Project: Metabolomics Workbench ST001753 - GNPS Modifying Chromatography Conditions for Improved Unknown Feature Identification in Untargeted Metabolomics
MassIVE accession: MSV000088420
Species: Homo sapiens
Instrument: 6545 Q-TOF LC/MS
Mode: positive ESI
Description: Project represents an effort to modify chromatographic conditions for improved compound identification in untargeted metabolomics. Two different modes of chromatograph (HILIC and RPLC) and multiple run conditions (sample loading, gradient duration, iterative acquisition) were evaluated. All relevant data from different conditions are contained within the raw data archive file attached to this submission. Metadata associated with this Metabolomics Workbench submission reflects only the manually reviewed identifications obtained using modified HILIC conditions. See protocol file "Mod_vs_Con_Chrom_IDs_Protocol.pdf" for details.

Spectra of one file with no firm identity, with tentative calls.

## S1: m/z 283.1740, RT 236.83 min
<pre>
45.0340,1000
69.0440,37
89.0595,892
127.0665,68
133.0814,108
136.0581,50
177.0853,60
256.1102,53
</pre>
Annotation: Low-mass fragments fit 89.0595 C4H9O2+, 45.0340 C2H5O+. Formula candidates: C12H27O7+ 0.49. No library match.

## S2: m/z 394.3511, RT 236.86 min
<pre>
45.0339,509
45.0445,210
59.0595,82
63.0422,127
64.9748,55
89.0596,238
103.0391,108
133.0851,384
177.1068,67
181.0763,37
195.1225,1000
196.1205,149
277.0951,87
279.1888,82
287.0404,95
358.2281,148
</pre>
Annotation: Ion formula probably C21H48NO5+. This spectrum alone may not be enough to confirm it. (p = 0.71).
Peak formulas, by exact mass: 195.1225 C8H19O5+; 103.0391 C4H7O3+; 45.0339 C2H5O+
Structure candidates for C21H44O5 [M+NH4]+, most likely first: 10% 2-[2-[2-(2-tridecoxyethoxy)ethoxy]ethoxy]ethanol, CCCCCCCCCCCCCOCCOCCOCCOCCO; 90% other

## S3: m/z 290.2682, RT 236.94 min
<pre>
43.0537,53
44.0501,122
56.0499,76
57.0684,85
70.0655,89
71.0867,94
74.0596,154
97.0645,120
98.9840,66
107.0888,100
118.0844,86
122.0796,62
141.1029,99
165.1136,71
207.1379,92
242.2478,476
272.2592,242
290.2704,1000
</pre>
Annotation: [M+H]+ of C16H35NO3; a weak lead is N,N-bis(2-hydroxyethyl)dodecan-1-amine oxide, CCCCCCCCCCCC[N+]([O-])(CCO)CCO or something close to it. Likely class: Organonitrogen compounds. (p = 0.63).
Peak formulas, by exact mass: 290.2704 precursor; 272.2592 C16H34NO2+ loss of H2O; 242.2478 C15H32NO+ loss of CH4O2; 97.0645 C6H9O+; 74.0596 C3H8NO+; 70.0655 C4H8N+; 56.0499 C3H6N+; 44.0501 C2H6N+; 43.0537 C3H7+
Structure candidates for C16H35NO3 [M+H]+, most likely first: 63% N,N-bis(2-hydroxyethyl)dodecan-1-amine oxide, CCCCCCCCCCCC[N+]([O-])(CCO)CCO; 37% other

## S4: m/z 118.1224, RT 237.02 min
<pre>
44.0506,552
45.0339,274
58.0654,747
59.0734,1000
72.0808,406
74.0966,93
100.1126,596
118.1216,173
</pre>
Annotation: Likely N,N-Diethylethanolamine, CCN(CC)CCO (C6H15NO, [M+H]+). Likely class: Organonitrogen compounds. (p = 0.80).
Peak formulas, by exact mass: 118.1216 precursor; 100.1126 C6H14N+ loss of H2O; 74.0966 C4H12N+ loss of C2H4O; 72.0808 C4H10N+ loss of C2H6O; 58.0654 C3H8N+ loss of C3H8O; 45.0339 C2H5O+ loss of C4H11N
Structure candidates for C6H15NO [M+H]+, most likely first: 80% N,N-Diethylethanolamine, CCN(CC)CCO; 20% other

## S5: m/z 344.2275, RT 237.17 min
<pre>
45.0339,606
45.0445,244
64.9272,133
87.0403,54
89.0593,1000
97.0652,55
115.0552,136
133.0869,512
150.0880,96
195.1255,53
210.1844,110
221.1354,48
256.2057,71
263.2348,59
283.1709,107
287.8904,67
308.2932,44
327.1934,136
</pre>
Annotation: [M+NH4]+ of C14H30O8; best candidate, uncertain: heptaethylene glycol, OCCOCCOCCOCCOCCOCCOCCO. This spectrum alone may not be enough to confirm it. (p = 0.56).
Peak formulas, by exact mass: 210.1844 C13H24NO+; 97.0652 C6H9O+; 89.0593 C4H9O2+; 45.0339 C2H5O+
Structure candidates for C14H30O8 [M+NH4]+, most likely first: 56% heptaethylene glycol, OCCOCCOCCOCCOCCOCCOCCO; 44% other

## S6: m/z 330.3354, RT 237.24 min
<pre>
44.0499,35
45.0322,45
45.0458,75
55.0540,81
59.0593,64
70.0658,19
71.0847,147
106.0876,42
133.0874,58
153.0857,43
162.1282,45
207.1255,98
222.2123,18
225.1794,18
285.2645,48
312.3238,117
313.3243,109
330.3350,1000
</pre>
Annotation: Composition C20H44NO2+; not identified further.

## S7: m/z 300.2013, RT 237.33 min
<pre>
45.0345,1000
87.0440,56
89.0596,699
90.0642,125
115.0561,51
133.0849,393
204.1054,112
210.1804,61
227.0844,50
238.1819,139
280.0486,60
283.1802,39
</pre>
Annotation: Likely Hexaethylene glycol, OCCOCCOCCOCCOCCOCCO (C12H26O7, [M+NH4]+). (p = 0.88).
Peak formulas, by exact mass: 133.0849 C6H13O3+; 89.0596 C4H9O2+; 87.0440 C4H7O2+; 45.0345 C2H5O+
Structure candidates for C12H26O7 [M+NH4]+, most likely first: 88% Hexaethylene glycol, OCCOCCOCCOCCOCCOCCO; 12% other

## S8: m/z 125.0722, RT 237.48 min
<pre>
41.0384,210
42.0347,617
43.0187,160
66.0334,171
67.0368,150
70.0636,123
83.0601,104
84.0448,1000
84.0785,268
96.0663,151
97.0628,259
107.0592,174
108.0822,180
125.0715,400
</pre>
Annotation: Low-mass fragments fit 84.0448 C4H6NO+, 83.0601 C4H7N2+, 66.0334 C4H4N+, 43.0187 C2H3O+, 42.0347 C2H4N+, 41.0384 C3H5+. No formula scored well. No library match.

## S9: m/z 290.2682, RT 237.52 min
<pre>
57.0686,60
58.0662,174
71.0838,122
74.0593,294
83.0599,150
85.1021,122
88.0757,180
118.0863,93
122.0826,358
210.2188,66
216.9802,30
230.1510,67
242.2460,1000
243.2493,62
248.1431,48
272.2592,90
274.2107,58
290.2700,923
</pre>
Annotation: Ion formula probably C16H36NO3+. This spectrum alone may not be enough to confirm it. (p = 0.59).
Peak formulas, by exact mass: 290.2700 precursor; 272.2592 C16H34NO2+ loss of H2O; 242.2460 C15H32NO+ loss of CH4O2; 118.0863 C5H12NO2+; 88.0757 C4H10NO+; 85.1021 C6H13+; 74.0593 C3H8NO+; 57.0686 C4H9+
Structure candidates for C16H35NO3 [M+H]+, most likely first: 40% 2-[decyl-[2-(2-hydroxyethoxy)ethyl]amino]ethanol, CCCCCCCCCCN(CCO)CCOCCO; 60% other

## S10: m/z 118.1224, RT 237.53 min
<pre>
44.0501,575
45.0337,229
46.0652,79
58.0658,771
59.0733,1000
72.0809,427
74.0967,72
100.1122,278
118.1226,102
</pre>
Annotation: Likely N,N-Diethylethanolamine, CCN(CC)CCO (C6H15NO, [M+H]+). Likely class: Organonitrogen compounds. (p = 0.80).
Peak formulas, by exact mass: 118.1226 precursor; 100.1122 C6H14N+ loss of H2O; 74.0967 C4H12N+ loss of C2H4O; 72.0809 C4H10N+ loss of C2H6O; 58.0658 C3H8N+ loss of C3H8O; 46.0652 C2H8N+ loss of C4H8O; 45.0337 C2H5O+ loss of C4H11N; 44.0501 C2H6N+ loss of C4H10O
Structure candidates for C6H15NO [M+H]+, most likely first: 80% N,N-Diethylethanolamine, CCN(CC)CCO; 20% other

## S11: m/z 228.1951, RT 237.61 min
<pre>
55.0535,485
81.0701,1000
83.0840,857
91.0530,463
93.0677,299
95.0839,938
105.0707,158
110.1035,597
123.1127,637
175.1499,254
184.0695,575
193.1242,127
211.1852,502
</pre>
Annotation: Low-mass fragments fit 81.0701 C6H9+, 55.0535 C4H7+. No formula scored well. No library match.

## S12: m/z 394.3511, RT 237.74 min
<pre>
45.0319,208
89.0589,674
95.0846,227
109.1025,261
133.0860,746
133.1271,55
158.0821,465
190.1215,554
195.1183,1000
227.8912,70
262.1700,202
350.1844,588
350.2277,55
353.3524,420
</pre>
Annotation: Ion formula probably C21H48NO5+. This spectrum alone may not be enough to confirm it.

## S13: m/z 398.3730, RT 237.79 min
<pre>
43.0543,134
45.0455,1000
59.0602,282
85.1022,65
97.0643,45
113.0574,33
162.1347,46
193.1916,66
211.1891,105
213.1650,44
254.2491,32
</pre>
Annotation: Low-mass fragments fit 59.0602 C2H7N2+, 43.0543 C3H7+. Formula candidates: C23H48N3O2+ 0.32. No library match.

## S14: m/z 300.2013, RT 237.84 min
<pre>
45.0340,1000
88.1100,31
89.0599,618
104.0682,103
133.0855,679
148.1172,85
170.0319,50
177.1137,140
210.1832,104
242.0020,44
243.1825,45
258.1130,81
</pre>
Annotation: Likely Hexaethylene glycol, OCCOCCOCCOCCOCCOCCO (C12H26O7, [M+NH4]+). (p = 0.89).
Peak formulas, by exact mass: 133.0855 C6H13O3+; 89.0599 C4H9O2+; 45.0340 C2H5O+
Structure candidates for C12H26O7 [M+NH4]+, most likely first: 89% Hexaethylene glycol, OCCOCCOCCOCCOCCOCCO; 11% other

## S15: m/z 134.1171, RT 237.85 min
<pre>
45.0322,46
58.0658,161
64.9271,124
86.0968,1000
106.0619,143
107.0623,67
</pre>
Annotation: Ion formula probably C6H16NO2+. This spectrum alone may not be enough to confirm it. (p = 0.84).
Peak formulas, by exact mass: 86.0968 C5H12N+ loss of CH4O2; 58.0658 C3H8N+ loss of C3H8O2

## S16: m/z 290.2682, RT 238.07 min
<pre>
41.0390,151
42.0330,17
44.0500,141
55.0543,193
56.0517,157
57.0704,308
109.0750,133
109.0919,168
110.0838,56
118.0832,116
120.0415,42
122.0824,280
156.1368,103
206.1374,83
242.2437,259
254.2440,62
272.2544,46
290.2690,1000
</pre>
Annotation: Ion C16H36NO3+, likely [M+H]+ of C16H35NO3; structure open.

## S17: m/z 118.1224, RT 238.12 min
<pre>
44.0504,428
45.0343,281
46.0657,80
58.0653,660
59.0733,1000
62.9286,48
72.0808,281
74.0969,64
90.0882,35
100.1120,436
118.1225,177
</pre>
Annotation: Likely N,N-Diethylethanolamine, CCN(CC)CCO (C6H15NO, [M+H]+). Likely class: Organonitrogen compounds. (p = 0.80).
Peak formulas, by exact mass: 118.1225 precursor; 100.1120 C6H14N+ loss of H2O; 74.0969 C4H12N+ loss of C2H4O; 72.0808 C4H10N+ loss of C2H6O; 58.0653 C3H8N+ loss of C3H8O; 46.0657 C2H8N+ loss of C4H8O; 45.0343 C2H5O+ loss of C4H11N; 44.0504 C2H6N+ loss of C4H10O
Structure candidates for C6H15NO [M+H]+, most likely first: 80% N,N-Diethylethanolamine, CCN(CC)CCO; 20% other

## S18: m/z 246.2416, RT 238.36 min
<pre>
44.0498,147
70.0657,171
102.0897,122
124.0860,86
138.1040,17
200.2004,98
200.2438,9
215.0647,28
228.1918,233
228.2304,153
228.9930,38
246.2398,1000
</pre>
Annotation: Precursor loses H2O to 228.2304, C2H6O to 200.2004. Low-mass fragments fit 44.0498 C2H6N+. No formula scored well. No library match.

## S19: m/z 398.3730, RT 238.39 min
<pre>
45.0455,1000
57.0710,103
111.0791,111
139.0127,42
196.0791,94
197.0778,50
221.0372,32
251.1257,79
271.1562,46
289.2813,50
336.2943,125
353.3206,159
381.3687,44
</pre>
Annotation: Formula candidates: C23H48N3O2+ 0.14. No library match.

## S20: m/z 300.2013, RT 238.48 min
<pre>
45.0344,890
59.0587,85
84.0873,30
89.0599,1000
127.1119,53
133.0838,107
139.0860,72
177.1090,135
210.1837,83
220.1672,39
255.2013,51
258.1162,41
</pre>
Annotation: Likely Hexaethylene glycol, OCCOCCOCCOCCOCCOCCO (C12H26O7, [M+NH4]+). (p = 0.89).
Peak formulas, by exact mass: 127.1119 C8H15O+; 89.0599 C4H9O2+; 45.0344 C2H5O+
Structure candidates for C12H26O7 [M+NH4]+, most likely first: 89% Hexaethylene glycol, OCCOCCOCCOCCOCCOCCO; 11% other

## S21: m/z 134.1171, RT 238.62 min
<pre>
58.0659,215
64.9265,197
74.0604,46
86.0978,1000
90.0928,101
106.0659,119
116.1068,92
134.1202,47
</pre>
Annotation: Composition C6H16NO2+; not identified further. This scan alone may not settle the call.

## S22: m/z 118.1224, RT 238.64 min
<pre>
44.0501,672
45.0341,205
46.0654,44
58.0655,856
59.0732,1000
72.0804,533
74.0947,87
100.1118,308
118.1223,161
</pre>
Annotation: Likely N,N-Diethylethanolamine, CCN(CC)CCO (C6H15NO, [M+H]+). Likely class: Organonitrogen compounds. (p = 0.80).
Peak formulas, by exact mass: 118.1223 precursor; 100.1118 C6H14N+ loss of H2O; 72.0804 C4H10N+ loss of C2H6O; 58.0655 C3H8N+ loss of C3H8O; 46.0654 C2H8N+ loss of C4H8O; 45.0341 C2H5O+ loss of C4H11N; 44.0501 C2H6N+ loss of C4H10O
Structure candidates for C6H15NO [M+H]+, most likely first: 80% N,N-Diethylethanolamine, CCN(CC)CCO; 20% other

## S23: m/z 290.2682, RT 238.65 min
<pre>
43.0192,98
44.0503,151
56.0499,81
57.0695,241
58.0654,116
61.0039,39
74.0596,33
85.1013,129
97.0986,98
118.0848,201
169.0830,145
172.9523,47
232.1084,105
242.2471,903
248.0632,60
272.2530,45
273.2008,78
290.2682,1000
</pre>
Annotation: Ion C16H36NO3+, likely [M+H]+ of C16H35NO3; structure open. (p = 0.84).
Peak formulas, by exact mass: 290.2682 precursor; 242.2471 C15H32NO+ loss of CH4O2; 85.1013 C6H13+; 58.0654 C3H8N+; 57.0695 C4H9+; 56.0499 C3H6N+; 44.0503 C2H6N+
Structure candidates, most likely first: 16% hydroxyhexadecanoate, CCCCCCCCCCCCCCC(O)C(=O)O as [M+NH4]+; 5% N,N-bis(2-hydroxyethyl)dodecan-1-amine oxide, CCCCCCCCCCCC[N+]([O-])(CCO)CCO as [M+H]+; 79% other

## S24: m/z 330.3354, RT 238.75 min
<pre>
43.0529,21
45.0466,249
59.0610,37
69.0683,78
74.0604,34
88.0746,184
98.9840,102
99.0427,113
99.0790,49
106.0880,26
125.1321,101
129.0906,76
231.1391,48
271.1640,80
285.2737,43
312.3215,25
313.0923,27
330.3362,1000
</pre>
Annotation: Ion formula probably C20H44NO2+. This scan alone may not settle the call.

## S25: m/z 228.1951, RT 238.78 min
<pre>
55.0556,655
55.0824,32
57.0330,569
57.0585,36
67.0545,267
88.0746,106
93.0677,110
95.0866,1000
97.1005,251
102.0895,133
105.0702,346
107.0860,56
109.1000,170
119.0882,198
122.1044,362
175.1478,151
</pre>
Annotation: Ion formula probably C13H26NO2+. This spectrum alone may not be enough to confirm it.
